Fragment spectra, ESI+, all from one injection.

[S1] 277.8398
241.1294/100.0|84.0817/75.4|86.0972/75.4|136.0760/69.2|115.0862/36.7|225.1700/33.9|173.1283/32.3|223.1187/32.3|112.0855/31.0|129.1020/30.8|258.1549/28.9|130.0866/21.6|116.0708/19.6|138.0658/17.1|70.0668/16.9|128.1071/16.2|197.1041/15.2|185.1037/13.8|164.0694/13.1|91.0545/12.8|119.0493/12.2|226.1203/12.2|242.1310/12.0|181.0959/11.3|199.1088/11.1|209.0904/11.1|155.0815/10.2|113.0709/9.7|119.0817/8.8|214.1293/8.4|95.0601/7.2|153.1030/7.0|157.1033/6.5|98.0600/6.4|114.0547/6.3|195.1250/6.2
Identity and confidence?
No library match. No formula scored well. tR 48 s.

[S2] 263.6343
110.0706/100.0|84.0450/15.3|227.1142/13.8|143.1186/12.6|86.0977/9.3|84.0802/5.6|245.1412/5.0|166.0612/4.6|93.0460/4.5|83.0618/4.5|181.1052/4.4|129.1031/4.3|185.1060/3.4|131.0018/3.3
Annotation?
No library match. No formula scored well. tR 52 s.

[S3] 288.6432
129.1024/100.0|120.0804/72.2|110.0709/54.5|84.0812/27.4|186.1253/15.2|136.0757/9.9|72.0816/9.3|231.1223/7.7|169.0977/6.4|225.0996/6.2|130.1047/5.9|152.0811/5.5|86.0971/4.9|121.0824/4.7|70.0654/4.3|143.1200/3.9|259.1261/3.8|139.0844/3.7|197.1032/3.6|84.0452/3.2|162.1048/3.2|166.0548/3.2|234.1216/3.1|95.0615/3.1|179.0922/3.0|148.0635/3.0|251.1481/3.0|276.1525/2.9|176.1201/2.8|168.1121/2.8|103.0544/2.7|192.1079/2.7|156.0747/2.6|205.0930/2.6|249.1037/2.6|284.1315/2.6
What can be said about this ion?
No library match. No formula scored well. Low-mass fragments fit 84.0812 C5H10N+, 72.0816 C4H10N+. Possible markers: 84.0812 (lysine or pipecolate immonium). tR 68 s.

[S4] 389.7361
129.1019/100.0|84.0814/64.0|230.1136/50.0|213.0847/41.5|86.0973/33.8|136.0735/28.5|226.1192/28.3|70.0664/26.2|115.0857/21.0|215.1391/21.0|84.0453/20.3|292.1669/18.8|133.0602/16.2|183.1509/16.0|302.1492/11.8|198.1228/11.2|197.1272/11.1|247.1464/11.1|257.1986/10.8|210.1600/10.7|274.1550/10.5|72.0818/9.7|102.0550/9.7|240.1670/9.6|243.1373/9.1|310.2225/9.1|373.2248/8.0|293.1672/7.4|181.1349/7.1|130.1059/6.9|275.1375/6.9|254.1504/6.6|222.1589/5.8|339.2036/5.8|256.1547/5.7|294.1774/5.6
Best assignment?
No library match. No formula scored well. Low-mass fragments fit 115.0857 C5H11N2O+, 102.0550 C4H8NO2+, 86.0973 C5H12N+, 84.0814 C5H10N+, 84.0453 C4H6NO+, 72.0818 C4H10N+. Possible markers: 86.0973 (leucine or isoleucine immonium), 84.0814 (lysine or pipecolate immonium), 84.0453 (glutamate or glutamine fragment). tR 225 s.

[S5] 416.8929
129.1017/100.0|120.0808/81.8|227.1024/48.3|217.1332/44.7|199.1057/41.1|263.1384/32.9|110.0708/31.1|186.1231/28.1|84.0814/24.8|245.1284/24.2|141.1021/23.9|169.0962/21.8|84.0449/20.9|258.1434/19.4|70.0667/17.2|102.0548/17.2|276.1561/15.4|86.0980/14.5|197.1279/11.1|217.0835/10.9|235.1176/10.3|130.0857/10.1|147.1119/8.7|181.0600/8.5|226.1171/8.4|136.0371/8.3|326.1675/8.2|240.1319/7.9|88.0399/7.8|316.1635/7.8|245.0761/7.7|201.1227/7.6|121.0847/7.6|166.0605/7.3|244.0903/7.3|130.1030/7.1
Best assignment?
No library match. No formula scored well. Low-mass fragments fit 147.1119 C6H15N2O2+, 120.0808 C8H10N+, 102.0548 C4H8NO2+, 88.0399 C3H6NO2+, 84.0814 C5H10N+, 84.0449 C4H6NO+. Possible markers: 120.0808 (phenylalanine immonium), 84.0814 (lysine or pipecolate immonium), 84.0449 (glutamate or glutamine fragment). tR 229 s.

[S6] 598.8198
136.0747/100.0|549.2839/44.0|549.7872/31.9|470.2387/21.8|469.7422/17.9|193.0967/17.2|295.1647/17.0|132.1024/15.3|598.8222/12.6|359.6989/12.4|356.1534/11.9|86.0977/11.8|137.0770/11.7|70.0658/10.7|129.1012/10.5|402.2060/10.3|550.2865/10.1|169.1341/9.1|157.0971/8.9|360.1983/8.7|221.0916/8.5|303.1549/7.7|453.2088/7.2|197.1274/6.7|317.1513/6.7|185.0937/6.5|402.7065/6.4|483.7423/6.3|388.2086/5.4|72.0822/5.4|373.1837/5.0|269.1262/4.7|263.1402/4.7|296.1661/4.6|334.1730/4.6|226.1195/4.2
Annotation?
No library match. No formula scored well. Low-mass fragments fit 169.1341 C9H17N2O+, 132.1024 C6H14NO2+, 70.0658 C4H8N+. tR 246 s.

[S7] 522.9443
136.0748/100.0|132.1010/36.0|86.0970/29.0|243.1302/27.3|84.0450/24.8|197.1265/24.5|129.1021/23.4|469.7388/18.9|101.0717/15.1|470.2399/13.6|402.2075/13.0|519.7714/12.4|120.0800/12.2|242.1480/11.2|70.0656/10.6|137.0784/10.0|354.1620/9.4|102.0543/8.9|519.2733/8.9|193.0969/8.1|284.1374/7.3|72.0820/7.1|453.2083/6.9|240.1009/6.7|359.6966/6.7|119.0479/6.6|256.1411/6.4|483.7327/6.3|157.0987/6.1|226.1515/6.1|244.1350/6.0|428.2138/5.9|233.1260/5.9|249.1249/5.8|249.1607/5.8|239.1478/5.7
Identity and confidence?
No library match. No formula scored well. Low-mass fragments fit 120.0800 C8H10N+, 102.0543 C4H8NO2+, 101.0717 C4H9N2O+, 86.0970 C5H12N+, 84.0450 C4H6NO+, 70.0656 C4H8N+. Possible markers: 86.0970 (leucine or isoleucine immonium), 84.0450 (glutamate or glutamine fragment). tR 264 s.

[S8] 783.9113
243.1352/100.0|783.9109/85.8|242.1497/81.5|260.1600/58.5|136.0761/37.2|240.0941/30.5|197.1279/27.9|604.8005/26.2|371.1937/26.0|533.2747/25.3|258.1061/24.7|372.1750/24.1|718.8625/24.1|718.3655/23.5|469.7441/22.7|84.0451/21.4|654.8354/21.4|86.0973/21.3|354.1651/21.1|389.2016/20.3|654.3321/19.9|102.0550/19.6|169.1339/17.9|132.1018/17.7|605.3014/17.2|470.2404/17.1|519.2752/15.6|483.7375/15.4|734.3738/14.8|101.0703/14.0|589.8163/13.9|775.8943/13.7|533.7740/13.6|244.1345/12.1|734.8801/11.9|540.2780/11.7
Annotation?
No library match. No formula scored well. Low-mass fragments fit 169.1339 C9H17N2O+, 136.0761 C8H10NO+, 102.0550 C4H8NO2+, 101.0703 C4H9N2O+, 86.0973 C5H12N+, 84.0451 C4H6NO+. Possible markers: 136.0761 (tyrosine immonium), 86.0973 (leucine or isoleucine immonium), 84.0451 (glutamate or glutamine fragment). tR 266 s.

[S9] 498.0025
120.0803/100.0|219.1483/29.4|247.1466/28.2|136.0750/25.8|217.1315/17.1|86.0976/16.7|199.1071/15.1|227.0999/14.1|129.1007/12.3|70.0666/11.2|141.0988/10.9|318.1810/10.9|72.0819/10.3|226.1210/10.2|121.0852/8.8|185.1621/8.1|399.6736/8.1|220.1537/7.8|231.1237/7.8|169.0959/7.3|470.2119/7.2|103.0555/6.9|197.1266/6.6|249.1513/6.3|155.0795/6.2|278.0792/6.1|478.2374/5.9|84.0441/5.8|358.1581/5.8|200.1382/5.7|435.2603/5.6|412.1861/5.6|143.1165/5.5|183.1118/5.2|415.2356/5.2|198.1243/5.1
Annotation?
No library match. No formula scored well. Low-mass fragments fit 120.0803 C8H10N+, 84.0441 C4H6NO+. Possible markers: 120.0803 (phenylalanine immonium). tR 269 s.

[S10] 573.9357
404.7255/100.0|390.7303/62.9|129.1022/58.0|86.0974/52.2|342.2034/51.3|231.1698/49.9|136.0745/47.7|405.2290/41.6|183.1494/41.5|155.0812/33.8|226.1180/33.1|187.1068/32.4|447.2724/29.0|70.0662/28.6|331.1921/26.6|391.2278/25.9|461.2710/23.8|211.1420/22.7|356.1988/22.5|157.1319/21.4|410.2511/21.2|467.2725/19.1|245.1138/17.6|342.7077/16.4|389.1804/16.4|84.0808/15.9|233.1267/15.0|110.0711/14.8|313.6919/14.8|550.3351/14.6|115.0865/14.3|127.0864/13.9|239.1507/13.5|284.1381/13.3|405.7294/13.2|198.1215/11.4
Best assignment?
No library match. No formula scored well. Low-mass fragments fit 115.0865 C5H11N2O+, 86.0974 C5H12N+, 84.0808 C5H10N+. Possible markers: 86.0974 (leucine or isoleucine immonium), 84.0808 (lysine or pipecolate immonium). tR 274 s.

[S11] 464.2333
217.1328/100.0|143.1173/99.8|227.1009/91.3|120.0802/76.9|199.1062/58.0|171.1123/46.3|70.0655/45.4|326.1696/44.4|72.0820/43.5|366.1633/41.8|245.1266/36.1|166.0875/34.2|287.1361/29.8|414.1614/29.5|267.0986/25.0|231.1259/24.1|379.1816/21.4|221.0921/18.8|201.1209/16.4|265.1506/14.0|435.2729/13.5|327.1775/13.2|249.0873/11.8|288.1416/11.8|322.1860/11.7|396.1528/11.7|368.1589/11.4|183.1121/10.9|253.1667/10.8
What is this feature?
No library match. No formula scored well. Low-mass fragments fit 120.0802 C8H10N+, 70.0655 C4H8N+. Possible markers: 120.0802 (phenylalanine immonium), 70.0655 (proline immonium). tR 279 s.

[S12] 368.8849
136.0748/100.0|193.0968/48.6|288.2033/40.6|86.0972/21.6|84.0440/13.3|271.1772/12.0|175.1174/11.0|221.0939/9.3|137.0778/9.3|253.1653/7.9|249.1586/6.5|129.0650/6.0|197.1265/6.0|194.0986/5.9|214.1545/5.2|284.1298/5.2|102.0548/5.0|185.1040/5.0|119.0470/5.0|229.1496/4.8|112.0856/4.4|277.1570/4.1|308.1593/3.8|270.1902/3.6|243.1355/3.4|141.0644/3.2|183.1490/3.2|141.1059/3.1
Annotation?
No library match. No formula scored well. Low-mass fragments fit 102.0548 C4H8NO2+, 86.0972 C5H12N+, 84.0440 C4H6NO+. Possible markers: 86.0972 (leucine or isoleucine immonium). tR 286 s.

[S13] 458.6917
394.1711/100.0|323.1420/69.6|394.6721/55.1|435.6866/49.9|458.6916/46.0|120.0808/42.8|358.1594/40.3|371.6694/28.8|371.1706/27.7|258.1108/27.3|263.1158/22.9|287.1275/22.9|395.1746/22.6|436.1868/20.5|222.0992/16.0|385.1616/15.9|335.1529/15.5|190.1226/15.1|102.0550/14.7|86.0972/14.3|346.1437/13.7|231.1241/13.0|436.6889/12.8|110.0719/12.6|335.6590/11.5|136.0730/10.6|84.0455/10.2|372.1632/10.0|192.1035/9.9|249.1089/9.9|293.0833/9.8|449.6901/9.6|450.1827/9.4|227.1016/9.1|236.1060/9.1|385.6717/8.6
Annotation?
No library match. No formula scored well. Low-mass fragments fit 120.0808 C8H10N+, 102.0550 C4H8NO2+, 86.0972 C5H12N+. Possible markers: 120.0808 (phenylalanine immonium). tR 290 s.

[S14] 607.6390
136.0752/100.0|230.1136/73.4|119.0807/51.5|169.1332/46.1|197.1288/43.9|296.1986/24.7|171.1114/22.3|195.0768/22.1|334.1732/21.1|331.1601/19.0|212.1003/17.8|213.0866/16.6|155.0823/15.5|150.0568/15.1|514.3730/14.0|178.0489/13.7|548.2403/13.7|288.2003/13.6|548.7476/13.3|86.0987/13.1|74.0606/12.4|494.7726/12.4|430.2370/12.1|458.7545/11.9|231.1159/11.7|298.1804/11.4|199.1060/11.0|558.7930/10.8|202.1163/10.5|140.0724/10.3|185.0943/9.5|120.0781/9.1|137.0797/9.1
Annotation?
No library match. No formula scored well. Low-mass fragments fit 119.0807 C4H11N2O2+, 74.0606 C3H8NO+. tR 296 s.

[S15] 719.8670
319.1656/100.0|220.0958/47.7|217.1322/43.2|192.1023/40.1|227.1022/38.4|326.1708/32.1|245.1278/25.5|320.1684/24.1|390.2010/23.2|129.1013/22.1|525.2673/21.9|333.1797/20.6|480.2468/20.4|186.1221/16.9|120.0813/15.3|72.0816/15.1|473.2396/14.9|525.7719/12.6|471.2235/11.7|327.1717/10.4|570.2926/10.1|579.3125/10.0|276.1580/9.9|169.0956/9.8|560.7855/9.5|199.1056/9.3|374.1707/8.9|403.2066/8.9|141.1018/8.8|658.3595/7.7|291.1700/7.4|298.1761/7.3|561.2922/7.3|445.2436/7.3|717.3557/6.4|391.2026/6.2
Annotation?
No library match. No formula scored well. Low-mass fragments fit 120.0813 C8H10N+, 72.0816 C4H10N+. Possible markers: 120.0813 (phenylalanine immonium). tR 303 s.

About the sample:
Source given for the study: food metagenome
Acquired on: maXis
Sample: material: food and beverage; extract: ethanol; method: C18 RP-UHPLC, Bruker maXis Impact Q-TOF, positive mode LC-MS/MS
Dataset: Global Foodomics dataset 3500
Keywords: food
Repository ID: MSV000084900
